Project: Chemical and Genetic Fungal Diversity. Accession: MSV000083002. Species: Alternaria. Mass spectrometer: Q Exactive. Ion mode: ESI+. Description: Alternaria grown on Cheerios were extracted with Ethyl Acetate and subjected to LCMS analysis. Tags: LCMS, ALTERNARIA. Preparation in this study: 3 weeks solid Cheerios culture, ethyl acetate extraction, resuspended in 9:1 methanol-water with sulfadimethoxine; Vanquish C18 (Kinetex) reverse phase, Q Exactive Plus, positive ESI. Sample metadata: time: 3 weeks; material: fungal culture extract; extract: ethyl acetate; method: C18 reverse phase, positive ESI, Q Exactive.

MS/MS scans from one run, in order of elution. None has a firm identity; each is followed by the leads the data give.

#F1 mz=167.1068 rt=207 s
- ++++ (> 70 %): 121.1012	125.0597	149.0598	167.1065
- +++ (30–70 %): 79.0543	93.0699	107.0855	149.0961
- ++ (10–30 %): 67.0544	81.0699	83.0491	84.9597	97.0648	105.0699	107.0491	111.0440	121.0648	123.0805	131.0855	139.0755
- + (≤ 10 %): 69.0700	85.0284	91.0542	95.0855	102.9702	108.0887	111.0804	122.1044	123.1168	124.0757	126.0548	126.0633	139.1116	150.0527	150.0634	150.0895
Likely formula C10H14O2 ([M+H]+, ion C10H15O2+). Estimated probability 0.78.
Peaks: 167.1065 precursor; 149.0961 C10H13O+ (H2O lost); 139.1116 C9H15O+ (CO lost); 139.0755 C8H11O2+ (C2H4 lost); 131.0855 C10H11+ (2 H2O lost); 125.0597 C7H9O2+ (C3H6 lost); 123.1168 C9H15+ (CO2 lost); 123.0805 C8H11O+ (C2H4O lost); 121.1012 C9H13+ (CH2O2 lost); 121.0648 C8H9O+ (C2H6O lost); 111.0804 C7H11O+ (C3H4O lost); 111.0440 C6H7O2+ (C4H8 lost); 107.0855 C8H11+ (C2H4O2 lost); 107.0491 C7H7O+ (C3H8O lost); 105.0699 C8H9+ (C2H6O2 lost); 97.0648 C6H9O+ (C4H6O lost); 95.0855 C7H11+ (C3H4O2 lost); 93.0699 C7H9+ (C3H6O2 lost); 91.0542 C7H7+ (C3H8O2 lost); 85.0284 C4H5O2+ (C6H10 lost); 83.0491 C5H7O+ (C5H8O lost); 81.0699 C6H9+ (C4H6O2 lost); 79.0543 C6H7+ (C4H8O2 lost); 69.0700 C5H9+ (C5H6O2 lost); 67.0544 C5H7+

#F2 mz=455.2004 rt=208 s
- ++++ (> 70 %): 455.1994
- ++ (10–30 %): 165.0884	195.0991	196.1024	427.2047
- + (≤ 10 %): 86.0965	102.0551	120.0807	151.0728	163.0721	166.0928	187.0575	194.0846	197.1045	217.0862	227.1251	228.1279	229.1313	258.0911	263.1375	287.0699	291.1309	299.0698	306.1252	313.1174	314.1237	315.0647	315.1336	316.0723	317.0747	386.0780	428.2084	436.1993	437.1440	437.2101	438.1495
Neutral losses: CO to 427.2047. Low-mass fragments fit 120.0807 C8H10N+, 86.0965 C5H12N+.

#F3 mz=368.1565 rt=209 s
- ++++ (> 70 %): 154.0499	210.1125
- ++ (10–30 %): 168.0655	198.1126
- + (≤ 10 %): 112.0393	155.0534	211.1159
Low-mass fragments fit 168.0655 C8H10NO3+, 154.0499 C7H8NO3+.

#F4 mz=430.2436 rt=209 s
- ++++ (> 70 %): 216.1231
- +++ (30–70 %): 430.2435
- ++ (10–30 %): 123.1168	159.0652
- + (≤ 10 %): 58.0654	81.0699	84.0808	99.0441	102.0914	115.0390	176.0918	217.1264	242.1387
[M+H]+ of C21H35NO8, probably COC(=O)CCC(=O)OCCN1C(C)(C)CC(OC(=O)CCC(=O)OC)CC1(C)C. Estimated probability 0.77.
Structure candidates for C21H35NO8 [M+H]+, most likely first: COC(=O)CCC(=O)OCCN1C(C)(C)CC(OC(=O)CCC(=O)OC)CC1(C)C 0.77; none of these 0.23
Peaks: 430.2435 precursor; 242.1387 C12H20NO4+; 216.1231 C10H18NO4+; 176.0918 C7H14NO4+; 159.0652 C7H11O4+; 123.1168 C9H15+; 115.0390 C5H7O3+; 102.0914 C5H12NO+; 84.0808 C5H10N+ tetrahydropyridinium (piperidine type); 81.0699 C6H9+; 58.0654 C3H8N+

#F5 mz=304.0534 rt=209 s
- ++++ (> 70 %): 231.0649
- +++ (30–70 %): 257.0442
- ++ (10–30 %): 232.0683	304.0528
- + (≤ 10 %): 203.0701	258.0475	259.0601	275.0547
Best ion formula, uncertain: C15H11O7+. The selected precursor is its M+1 isotope peak. Estimated probability 0.74.

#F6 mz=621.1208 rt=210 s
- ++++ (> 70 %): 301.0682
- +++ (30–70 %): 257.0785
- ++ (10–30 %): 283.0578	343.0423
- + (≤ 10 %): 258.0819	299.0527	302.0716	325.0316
Best ion formula, uncertain: C29H26NaO14+. Another ion of the same compound would help confirm this. Estimated probability 0.64.
Peaks: 343.0423 C15H12NaO8+; 301.0682 C14H14NaO6+; 299.0527 C14H12NaO6+; 283.0578 C14H12NaO5+; 257.0785 C13H14NaO4+

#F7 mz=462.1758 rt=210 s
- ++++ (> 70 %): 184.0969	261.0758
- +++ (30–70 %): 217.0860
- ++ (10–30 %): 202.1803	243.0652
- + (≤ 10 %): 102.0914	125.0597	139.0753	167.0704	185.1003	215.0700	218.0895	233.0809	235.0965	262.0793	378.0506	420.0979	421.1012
Likely formula C23H27NO9 ([M+H]+, ion C23H28NO9+). Estimated probability 0.81.
Peaks: 261.0758 C14H13O5+; 243.0652 C14H11O4+; 235.0965 C13H15O4+; 233.0809 C13H13O4+; 217.0860 C13H13O3+; 184.0969 C9H14NO3+; 167.0704 C9H11O3+; 139.0753 C8H11O2+; 102.0914 C5H12NO+

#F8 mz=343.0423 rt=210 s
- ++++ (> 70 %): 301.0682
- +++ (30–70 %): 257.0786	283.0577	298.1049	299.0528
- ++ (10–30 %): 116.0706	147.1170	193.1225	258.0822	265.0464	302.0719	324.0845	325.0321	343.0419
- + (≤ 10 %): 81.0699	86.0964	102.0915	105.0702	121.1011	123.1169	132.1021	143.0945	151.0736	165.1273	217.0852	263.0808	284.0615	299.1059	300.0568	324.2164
Likely formula C15H12O8 ([M+Na]+, ion C15H12NaO8+). Much of the strong signal is not assigned to this ion.

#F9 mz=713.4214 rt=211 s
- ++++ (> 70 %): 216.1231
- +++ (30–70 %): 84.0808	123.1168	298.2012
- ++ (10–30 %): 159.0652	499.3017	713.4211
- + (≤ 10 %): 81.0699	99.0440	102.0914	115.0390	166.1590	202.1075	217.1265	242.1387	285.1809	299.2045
Best ion formula, uncertain: C36H61N2O12+. Estimated probability 0.67.
Peaks: 713.4211 precursor; 499.3017 C25H43N2O8+; 298.2012 C16H28NO4+; 285.1809 C14H25N2O4+; 242.1387 C12H20NO4+; 216.1231 C10H18NO4+; 202.1075 C9H16NO4+; 166.1590 C11H20N+; 159.0652 C7H11O4+; 123.1168 C9H15+; 115.0390 C5H7O3+; 102.0914 C5H12NO+; 84.0808 C5H10N+; 81.0699 C6H9+

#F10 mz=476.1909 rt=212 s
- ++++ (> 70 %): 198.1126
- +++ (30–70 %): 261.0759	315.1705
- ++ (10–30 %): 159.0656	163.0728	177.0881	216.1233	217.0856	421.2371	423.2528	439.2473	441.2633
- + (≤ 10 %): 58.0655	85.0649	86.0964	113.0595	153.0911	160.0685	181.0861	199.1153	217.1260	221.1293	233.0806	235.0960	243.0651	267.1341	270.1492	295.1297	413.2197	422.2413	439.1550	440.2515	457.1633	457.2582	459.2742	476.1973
Best ion formula, uncertain: C24H30NO9+. Estimated probability 0.56.
Peaks: 270.1492 C17H20NO2+; 261.0759 C14H13O5+; 243.0651 C14H11O4+; 235.0960 C13H15O4+; 233.0806 C13H13O4+; 217.0856 C13H13O3+; 216.1233 C10H18NO4+; 198.1126 C10H16NO3+; 181.0861 C10H13O3+; 159.0656 C7H11O4+; 153.0911 C9H13O2+; 113.0595 C6H9O2+; 86.0964 C5H12N+; 85.0649 C5H9O+; 58.0655 C3H8N+

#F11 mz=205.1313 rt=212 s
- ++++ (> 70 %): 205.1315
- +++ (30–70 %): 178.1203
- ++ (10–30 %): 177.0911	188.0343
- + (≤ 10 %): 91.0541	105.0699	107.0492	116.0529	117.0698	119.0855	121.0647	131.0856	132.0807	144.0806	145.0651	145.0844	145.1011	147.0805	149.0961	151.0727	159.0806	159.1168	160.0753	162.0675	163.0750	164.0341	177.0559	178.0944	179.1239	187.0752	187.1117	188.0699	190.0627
Best ion formula, uncertain: C10H18N2NaO+. A better scan would help confirm this.

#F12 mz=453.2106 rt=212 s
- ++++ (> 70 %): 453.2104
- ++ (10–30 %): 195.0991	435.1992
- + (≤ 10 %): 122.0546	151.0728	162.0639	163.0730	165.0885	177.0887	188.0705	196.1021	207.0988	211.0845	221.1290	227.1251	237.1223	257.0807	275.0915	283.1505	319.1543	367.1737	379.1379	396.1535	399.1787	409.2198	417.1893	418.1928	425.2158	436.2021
Likely formula C21H34O9 ([M+Na]+, ion C21H34NaO9+). A better scan would help confirm this. Estimated probability 0.84.
Peaks: 453.2104 precursor; 435.1992 C21H32NaO8+ (H2O lost); 425.2158 C20H34NaO8+ (CO lost); 409.2198 C20H34NaO7+ (CO2 lost); 367.1737 C17H28NaO7+ (C4H6O2 lost); 319.1543 C18H23O5+; 227.1251 C10H20NaO4+; 207.0988 C10H16NaO3+; 195.0991 C9H16NaO3+; 177.0887 C9H14NaO2+; 165.0885 C8H14NaO2+; 163.0730 C8H12NaO2+; 151.0728 C7H12NaO2+

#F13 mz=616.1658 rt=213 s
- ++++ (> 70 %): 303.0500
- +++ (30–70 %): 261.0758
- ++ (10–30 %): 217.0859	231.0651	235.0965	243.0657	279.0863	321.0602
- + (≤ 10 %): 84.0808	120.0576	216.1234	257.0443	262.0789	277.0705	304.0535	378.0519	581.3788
Likely formula C29H26O14 ([M+NH4]+, ion C29H30NO14+). A better scan would help confirm this. Estimated probability 0.79.
Peaks: 321.0602 C15H13O8+; 303.0500 C15H11O7+; 279.0863 C14H15O6+; 277.0705 C14H13O6+; 261.0758 C14H13O5+; 257.0443 C14H9O5+; 243.0657 C14H11O4+; 235.0965 C13H15O4+; 231.0651 C13H11O4+; 217.0859 C13H13O3+; 216.1234 C10H18NO4+

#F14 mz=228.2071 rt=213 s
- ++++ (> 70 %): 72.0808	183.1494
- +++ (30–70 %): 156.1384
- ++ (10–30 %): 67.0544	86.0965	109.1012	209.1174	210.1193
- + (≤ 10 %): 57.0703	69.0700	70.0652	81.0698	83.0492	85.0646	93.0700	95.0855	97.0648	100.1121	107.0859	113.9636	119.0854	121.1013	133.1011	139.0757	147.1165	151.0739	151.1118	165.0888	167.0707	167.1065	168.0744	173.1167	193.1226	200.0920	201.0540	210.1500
The ion is C12H26N3O+. A better scan would help confirm this. Estimated probability 0.94.
Peaks: 183.1494 C10H19N2O+ (C2H7N lost); 156.1384 C9H18NO+ (C3H8N2 lost); 121.1013 C9H13+; 119.0854 C9H11+; 109.1012 C8H13+; 107.0859 C8H11+; 100.1121 C6H14N+; 97.0648 C6H9O+; 95.0855 C7H11+; 93.0700 C7H9+; 86.0965 C5H12N+; 85.0646 C5H9O+; 83.0492 C5H7O+; 81.0698 C6H9+; 72.0808 C4H10N+; 70.0652 C4H8N+; 69.0700 C5H9+; 67.0544 C5H7+; 57.0703 C4H9+

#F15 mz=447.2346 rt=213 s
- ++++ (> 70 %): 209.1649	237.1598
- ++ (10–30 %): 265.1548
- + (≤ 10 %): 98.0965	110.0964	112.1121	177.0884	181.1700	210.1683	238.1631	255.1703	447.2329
Low-mass fragments fit 110.0964 C7H12N+, 98.0965 C6H12N+.

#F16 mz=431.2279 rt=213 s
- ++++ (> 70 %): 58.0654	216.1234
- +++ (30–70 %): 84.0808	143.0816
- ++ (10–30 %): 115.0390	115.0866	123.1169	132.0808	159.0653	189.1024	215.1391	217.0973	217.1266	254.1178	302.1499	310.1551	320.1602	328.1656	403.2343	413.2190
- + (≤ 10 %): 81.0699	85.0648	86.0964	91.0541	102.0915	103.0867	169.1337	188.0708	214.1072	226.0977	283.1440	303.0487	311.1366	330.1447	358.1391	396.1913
Best ion formula, uncertain: C22H31N4O5+. Estimated probability 0.56.
Peaks: 413.2190 C22H29N4O4+ (H2O lost); 403.2343 C21H31N4O4+ (CO lost); 396.1913 C22H26N3O4+ (H2O + NH3 lost); 358.1391 C18H20N3O5+ (C4H11N lost); 330.1447 C17H20N3O4+; 328.1656 C18H22N3O3+; 320.1602 C16H22N3O4+; 310.1551 C18H20N3O2+; 302.1499 C16H20N3O3+; 283.1440 C17H19N2O2+; 254.1178 C16H16NO2+; 226.0977 C13H12N3O+; 217.0973 C12H13N2O2+; 216.1234 C10H18NO4+; 215.1391 C10H19N2O3+; 214.1072 C10H16NO4+; 189.1024 C11H13N2O+; 188.0708 C11H10NO2+; 169.1337 C9H17N2O+; 159.0653 C7H11O4+; 143.0816 C6H11N2O2+; 132.0808 C9H10N+; 123.1169 C9H15+; 115.0866 C5H11N2O+; 115.0390 C5H7O3+; 103.0867 C4H11N2O+; 102.0915 C5H12NO+; 91.0541 C7H7+; 86.0964 C5H12N+; 85.0648 C5H9O+; 84.0808 C5H10N+; 81.0699 C6H9+; 58.0654 C3H8N+
